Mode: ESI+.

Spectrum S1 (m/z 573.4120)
303.1928 / 73 = C17H28NaO3+, 331.2239 / 21 = C19H32NaO3+, 389.2659 / 162 = C22H38NaO4+, 390.2691 / 21, 487.3392 / 478 = C28H48NaO5+, 488.3423 / 66, 573.4122 / 1000 = precursor
Result: Best ion formula, uncertain: C33H58NaO6+. Another ion of the same compound would help confirm this. Confidence 0.81. Retention time: 7.8 min.

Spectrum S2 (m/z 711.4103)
107.0856 / 87 = C8H11+, 109.0648 / 46 = C7H9O+, 109.1012 / 557 = C8H13+, 113.0597 / 190 = C6H9O2+, 119.0856 / 61 = C9H11+, 121.1012 / 75 = C9H13+, 123.0804 / 67, 123.1168 / 136 = C9H15+, 127.1117 / 1000 = C8H15O+, 133.1010 / 56 = C10H13+, 135.0803 / 70 = C9H11O+, 135.1167 / 49 = C10H15+, 145.0859 / 145 = C7H13O3+, 145.1012 / 53 = C11H13+, 149.0963 / 61 = C10H13O+, 151.1118 / 116 = C10H15O+, 159.1168 / 67 = C12H15+, 189.0543 / 93 = C11H9O3+, 193.1587 / 135 = C13H21O+, 211.1690 / 50 = C13H23O2+, 221.1536 / 304 = C14H21O2+, 225.0910 / 239 = C15H13O2+, 231.1745 / 65 = C16H23O+, 239.1639 / 62 = C14H23O3+, 243.1015 / 390 = C15H15O3+, 253.0856 / 51 = C16H13O3+, 255.0650 / 51 = C15H11O4+, 263.1065 / 45 = C18H15O2+, 275.1066 / 52 = C19H15O2+, 277.1223 / 45 = C19H17O2+, 291.1014 / 68 = C19H15O3+, 293.1168 / 66 = C19H17O3+, 303.1378 / 71 = C21H19O2+, 305.2111 / 78 = C19H29O3+, 309.1120 / 49 = C19H17O4+, 321.1479 / 77 = C21H21O3+
Result: Ion C41H59O10+, likely [M+H]+ of C41H58O10; structure open. Confidence 0.86. Retention time: 7.9 min.

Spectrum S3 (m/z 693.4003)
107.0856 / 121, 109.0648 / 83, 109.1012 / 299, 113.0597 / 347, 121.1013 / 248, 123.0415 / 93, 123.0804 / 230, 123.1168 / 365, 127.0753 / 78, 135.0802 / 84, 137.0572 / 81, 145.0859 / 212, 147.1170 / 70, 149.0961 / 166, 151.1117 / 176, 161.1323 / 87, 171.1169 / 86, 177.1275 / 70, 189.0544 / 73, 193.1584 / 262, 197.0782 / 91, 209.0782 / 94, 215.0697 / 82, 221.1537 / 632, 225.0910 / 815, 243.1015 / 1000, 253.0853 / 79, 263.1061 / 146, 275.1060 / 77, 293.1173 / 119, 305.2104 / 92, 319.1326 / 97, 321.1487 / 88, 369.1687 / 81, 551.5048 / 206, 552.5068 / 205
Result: Low-mass fragments fit 171.1169 C13H15+, 161.1323 C12H17+, 151.1117 C10H15O+, 149.0961 C10H13O+, 147.1170 C11H15+, 145.0859 C7H13O3+, 135.0802 C9H11O+, 127.0753 C7H11O2+, 123.1168 C9H15+, 121.1013 C9H13+, 113.0597 C6H9O2+, 109.1012 C8H13+, 109.0648 C7H9O+, 107.0856 C8H11+. Candidate ion formulas, none certain: C41H57O9+ (85% of fragment height). Retention time: 8.0 min.

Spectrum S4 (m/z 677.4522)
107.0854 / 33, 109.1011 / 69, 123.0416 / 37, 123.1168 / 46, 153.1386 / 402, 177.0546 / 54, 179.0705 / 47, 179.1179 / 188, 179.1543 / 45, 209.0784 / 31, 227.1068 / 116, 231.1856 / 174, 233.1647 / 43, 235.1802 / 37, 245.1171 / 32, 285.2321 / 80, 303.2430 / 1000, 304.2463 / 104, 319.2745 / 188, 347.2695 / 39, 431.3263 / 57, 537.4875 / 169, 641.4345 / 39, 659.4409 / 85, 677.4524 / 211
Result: Low-mass fragments fit 153.1386 C9H17N2+, 109.1011 C8H13+. Retention time: 8.2 min.

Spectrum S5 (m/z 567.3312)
109.1012 / 704 = C8H13+, 110.1044 / 40, 119.0855 / 43 = C9H11+, 123.0803 / 39, 123.1168 / 95 = C9H15+, 127.1117 / 1000 = C8H15O+, 128.1151 / 44, 135.0804 / 68 = C9H11O+, 151.1116 / 43 = C10H15O+, 163.0753 / 68 = C10H11O2+, 171.1166 / 36, 179.1066 / 64 = C11H15O2+, 189.0545 / 31, 193.1588 / 40, 199.1118 / 56 = C14H15O+, 219.1380 / 63 = C14H19O2+, 225.0909 / 250 = C15H13O2+, 227.1064 / 39, 243.1015 / 373 = C15H15O3+, 244.1050 / 38, 305.2108 / 195 = C19H29O3+, 368.3520 / 155
Result: Ion C34H47O7+, likely [M+H]+ of C34H46O7; structure open. Confidence 0.86. Retention time: 7.9 min.

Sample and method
Species: Streptomyces sp.
MS platform: Q Exactive
Study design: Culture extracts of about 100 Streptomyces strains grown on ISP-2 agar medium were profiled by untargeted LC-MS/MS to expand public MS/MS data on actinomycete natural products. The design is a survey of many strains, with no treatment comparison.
Time: 14 days
Method: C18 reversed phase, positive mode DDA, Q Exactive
Material: culture extract
Medium: ISP-2 agar
Extract: methanol
Data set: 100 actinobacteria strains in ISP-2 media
